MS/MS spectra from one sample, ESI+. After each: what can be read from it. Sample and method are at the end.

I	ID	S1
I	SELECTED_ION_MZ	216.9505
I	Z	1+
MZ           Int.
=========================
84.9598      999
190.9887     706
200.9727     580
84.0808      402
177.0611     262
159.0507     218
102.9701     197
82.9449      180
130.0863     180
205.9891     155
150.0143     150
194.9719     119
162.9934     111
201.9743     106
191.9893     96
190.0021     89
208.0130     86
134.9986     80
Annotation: Likely inorganic or metal-containing ion. This scan alone may not settle the call. Retention 14 s.

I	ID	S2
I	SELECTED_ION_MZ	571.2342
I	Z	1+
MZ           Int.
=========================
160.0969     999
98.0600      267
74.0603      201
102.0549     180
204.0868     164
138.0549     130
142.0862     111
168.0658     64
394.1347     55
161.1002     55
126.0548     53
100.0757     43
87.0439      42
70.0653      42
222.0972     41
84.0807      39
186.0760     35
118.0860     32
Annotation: Candidate ion formulas, none certain: C22H39N2O15+ 0.71. Top candidate: [M+H]+ of C22H38N2O15. Under C22H39N2O15+: assigned ions: 394.1347 C15H24NO11+, 222.0972 C8H16NO6+, 204.0868 C8H14NO5+, 168.0658 C8H10NO3+, 160.0969 C7H14NO3+, 142.0862 C7H12NO2+, 138.0549 C7H8NO2+, 126.0548 C6H8NO2+, 102.0549 C4H8NO2+, 100.0757 C5H10NO+, 98.0600 C5H8NO+, 87.0439 C4H7O2+, 74.0603 C3H8NO+, 70.0653 C4H8N+. Retention 19 s.

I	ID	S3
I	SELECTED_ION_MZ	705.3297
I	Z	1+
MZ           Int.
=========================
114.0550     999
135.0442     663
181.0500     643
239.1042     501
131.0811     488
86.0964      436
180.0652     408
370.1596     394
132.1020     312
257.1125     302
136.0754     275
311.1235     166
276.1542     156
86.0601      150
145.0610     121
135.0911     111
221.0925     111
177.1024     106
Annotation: Low-mass fragments fit 145.0610 C5H9N2O3+, 135.0911 C8H11N2+, 132.1020 C6H14NO2+, 131.0811 C5H11N2O2+, 114.0550 C5H8NO2+, 86.0964 C5H12N+, 86.0601 C4H8NO+. Often a marker: 86.0964 (leucine or isoleucine immonium); isomers are possible. Retention 131 s.

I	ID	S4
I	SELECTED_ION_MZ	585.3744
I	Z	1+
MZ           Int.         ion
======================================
102.0914     999          C5H12NO+
202.1069     476          C9H16NO4+
585.3733     291          C30H53N2O9+ (precursor)
123.1171     62           C9H15+
357.2736     58           C19H37N2O4+
407.4331     53
55.9266      47
Annotation: Tentative composition C30H53N2O9+. Retention 142 s.
Ranked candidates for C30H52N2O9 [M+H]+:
CC1(C)CC(OC(=O)CCC(=O)OC2CC(C)(C)N(CCOC(=O)CCC(=O)O)C(C)(C)C2)CC(C)(C)N1CCO (in silico): 0.10
not listed: 0.90

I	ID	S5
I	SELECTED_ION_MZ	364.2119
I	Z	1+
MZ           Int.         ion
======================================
194.0811     999          C10H12NO3+
152.0706     507          C8H10NO2+
166.0862     500          C9H12NO2+
265.1581     260          C19H21O+
195.0845     234
347.1860     140          C20H27O5+
275.1394     127
311.1649     91           C20H23O3+
303.1332     90
345.1447     89
167.0898     87
153.0745     79
124.0758     72           C7H10NO+
329.1751     65           C20H25O4+
283.1686     65           C19H23O2+
136.0756     56           C8H10NO+
317.1498     56
346.1469     55
Annotation: Likely formula C20H29NO5 ([M+H]+, ion C20H30NO5+). Retention 175 s.

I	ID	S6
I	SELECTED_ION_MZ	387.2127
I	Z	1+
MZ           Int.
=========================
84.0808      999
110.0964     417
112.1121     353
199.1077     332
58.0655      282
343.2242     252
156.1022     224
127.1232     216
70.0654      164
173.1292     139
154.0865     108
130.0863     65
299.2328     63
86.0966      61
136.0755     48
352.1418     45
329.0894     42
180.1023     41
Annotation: Mass differences fit CO2 to 343.2242. Candidate ion formulas, none certain: C18H31N2O7+ 0.56. Top candidate: [M+H]+ of C18H30N2O7. Under C18H31N2O7+: peaks explained: 343.2242 C17H31N2O5+, 299.2328 C16H31N2O3+, 199.1077 C9H15N2O3+, 180.1023 C10H14NO2+, 173.1292 C8H17N2O2+, 156.1022 C8H14NO2+, 154.0865 C8H12NO2+, 136.0755 C8H10NO+, 130.0863 C6H12NO2+, 127.1232 C7H15N2+, 112.1121 C7H14N+, 110.0964 C7H12N+, 86.0966 C5H12N+, 84.0808 C5H10N+, 70.0654 C4H8N+, 58.0655 C3H8N+. Retention 180 s.

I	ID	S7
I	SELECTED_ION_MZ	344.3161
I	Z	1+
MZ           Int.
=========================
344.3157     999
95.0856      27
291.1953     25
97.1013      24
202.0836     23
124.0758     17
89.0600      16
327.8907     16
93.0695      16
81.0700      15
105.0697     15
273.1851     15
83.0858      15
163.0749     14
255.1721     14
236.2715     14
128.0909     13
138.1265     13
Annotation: Composition C20H42NO3+; not identified further. Retention 226 s.

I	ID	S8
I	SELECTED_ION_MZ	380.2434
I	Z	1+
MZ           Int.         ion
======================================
267.1746     999          C19H23O+
331.1905     592          C20H27O4+
285.1845     317          C19H25O2+
211.1120     282
268.1774     212
332.1932     77
209.1327     77           C16H17+
313.1797     69           C20H25O3+
67.0547      58           C5H7+
235.1482     58           C18H19+
299.1627     57
269.1832     54
286.1887     53
345.1683     53
282.2133     52
107.0859     50           C8H11+
201.1118     47           C10H17O4+
95.0856      47           C7H11+
Annotation: Tentative composition C21H34NO5+. Retention 240 s.

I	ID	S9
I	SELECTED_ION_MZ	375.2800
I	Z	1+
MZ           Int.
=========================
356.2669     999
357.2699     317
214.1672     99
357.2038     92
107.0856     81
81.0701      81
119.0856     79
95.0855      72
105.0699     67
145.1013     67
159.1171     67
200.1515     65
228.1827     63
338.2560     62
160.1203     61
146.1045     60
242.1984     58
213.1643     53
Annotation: Low-mass fragments fit 159.1171 C12H15+, 145.1013 C11H13+, 119.0856 C9H11+, 107.0856 C8H11+, 105.0699 C8H9+, 95.0855 C7H11+, 81.0701 C6H9+. Retention 260 s.

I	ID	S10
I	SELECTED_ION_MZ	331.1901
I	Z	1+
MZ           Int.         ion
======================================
187.1120     999          C13H15O+
331.1885     997          C20H27O4+ (precursor)
267.1730     479
285.1842     360          C19H25O2+
149.0600     350          C9H9O2+
225.1271     223          C16H17O+
95.0856      107          C7H11+
313.1795     86           C20H25O3+
163.0762     75           C10H11O2+
286.1877     71
159.0312     65
183.1181     64
93.0699      53           C7H9+
271.7869     51
96.0326      47
Annotation: Likely formula C20H26O4 ([M+H]+, ion C20H27O4+). Likely class: Prenol lipids. Retention 288 s.
Ranked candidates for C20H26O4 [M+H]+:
15-Hydroxy-7-oxodehydroabietic acid, CC(C)(O)c1ccc2c(c1)C(=O)CC1C(C)(C(=O)O)CCCC21C: 0.13
CC(C)c1ccc2c(c1)C(=O)CC1C(C)(C(=O)O)CCC(O)C21C: 0.10
CC(C)c1ccc2c(c1)C(=O)CC1C(C)(C(=O)O)CC(O)CC21C (in silico): 0.06
CC(C)c1ccc2c(c1)C(=O)CC1C(CO)(C(=O)O)CCCC21C (in silico): 0.04
not listed: 0.67

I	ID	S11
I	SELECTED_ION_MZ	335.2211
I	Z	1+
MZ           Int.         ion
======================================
243.1127     999
271.2057     508          C19H27O+
163.1116     497          C11H15O+
303.1331     433
335.2186     419          C20H31O4+ (precursor)
145.1014     416          C11H13+
299.2008     306          C20H27O2+
317.2114     303          C20H29O3+
121.1013     283          C9H13+
147.1167     260          C11H15+
253.1947     250          C19H25+
181.1223     237          C11H17O2+
289.2159     199          C19H29O2+
119.0857     110          C9H11+
243.2099     107          C18H27+
109.1013     106          C8H13+
107.0855     91           C8H11+
123.0807     86           C8H11O+
Annotation: Composition C20H31O4+; not identified further. Retention 309 s.

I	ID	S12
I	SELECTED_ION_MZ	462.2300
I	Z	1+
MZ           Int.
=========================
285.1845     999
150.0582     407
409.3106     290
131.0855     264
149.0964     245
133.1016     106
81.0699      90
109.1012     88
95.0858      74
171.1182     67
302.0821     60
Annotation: Low-mass fragments fit 149.0964 C10H13O+, 133.1016 C10H13+, 131.0855 C10H11+, 109.1012 C8H13+, 95.0858 C7H11+, 81.0699 C6H9+. Retention 311 s.

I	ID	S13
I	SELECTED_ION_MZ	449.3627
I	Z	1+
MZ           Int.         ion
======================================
175.1119     999          C12H15O+
135.0804     569          C9H11O+
189.1276     387          C13H17O+
161.0963     214          C11H13O+
95.0856      95           C7H11+
123.1166     45           C9H15+
109.1012     44           C8H13+
176.1157     44
395.2932     44
81.0701      43           C6H9+
149.0963     37
145.1003     28
413.2993     27
271.2061     27
203.1437     27
124.0758     25
413.3466     25
107.0857     24
Annotation: Tentative composition C28H49O4+. Likely class: Prenol lipids. Retention 322 s.

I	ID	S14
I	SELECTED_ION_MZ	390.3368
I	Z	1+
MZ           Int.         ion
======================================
390.3371     999          C25H44NO2+ (precursor)
149.0234     528
91.0542      456          C7H7+
298.2730     246          C18H36NO2+
242.0472     149
58.0657      133          C3H8N+
372.1302     129
355.2637     109
145.1012     104          C11H13+
147.1168     99           C11H15+
71.0859      84           C5H11+
325.2545     79
57.0704      74           C4H9+
149.0966     72           C10H13O+
353.2492     70
167.0337     45
159.1171     43           C12H15+
119.0854     37           C9H11+
Annotation: Likely formula C25H44NO2 ([M]+, ion C25H44NO2+). Retention 333 s.
Ranked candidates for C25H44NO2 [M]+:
C[N+](C)(CCCCCCCCCCCCCCCC(=O)O)Cc1ccccc1 (in silico): 0.17
COC(=O)CCCCCCCCCCCCCC[N+](C)(C)Cc1ccccc1 (in silico): 0.04
not listed: 0.79

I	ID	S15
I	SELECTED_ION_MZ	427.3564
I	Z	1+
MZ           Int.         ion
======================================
149.0963     999          C10H13O+
189.1272     500          C13H17O+
203.1428     189          C14H19O+
155.0104     140
285.2424     131
175.1119     70           C12H15O+
81.0700      58           C6H9+
150.1001     53
215.1447     52
95.0852      50           C7H11+
427.3596     49           C29H47O2+ (precursor)
109.1015     47           C8H13+
69.0703      46           C5H9+
250.9391     44
123.1169     41           C9H15+
157.1014     41           C12H13+
107.0854     41           C8H11+
371.2896     39
Annotation: Likely formula C29H46O2 ([M+H]+, ion C29H47O2+). Likely class: Prenol lipids. Retention 335 s.
Ranked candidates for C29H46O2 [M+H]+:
CC(C)=CCCC(C)=CCCC(C)CCCC1(C)CCc2c(C)c(O)c(C)c(C)c2O1: 0.14
CC(=CCCC1(C)CCc2c(C)cc(C)c(C)c2O1)CCC=C(C)CCCC(C)CO (in silico): 0.09
not listed: 0.77

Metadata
Organism or sample type: Mus musculus
Instrument: Q Exactive
Preparation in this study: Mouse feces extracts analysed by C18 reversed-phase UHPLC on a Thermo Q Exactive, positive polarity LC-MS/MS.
This injection: material: feces; genotype: Fpr1 knockout; medium: low-fat diet
Title: SEED - Fpr1
Keywords: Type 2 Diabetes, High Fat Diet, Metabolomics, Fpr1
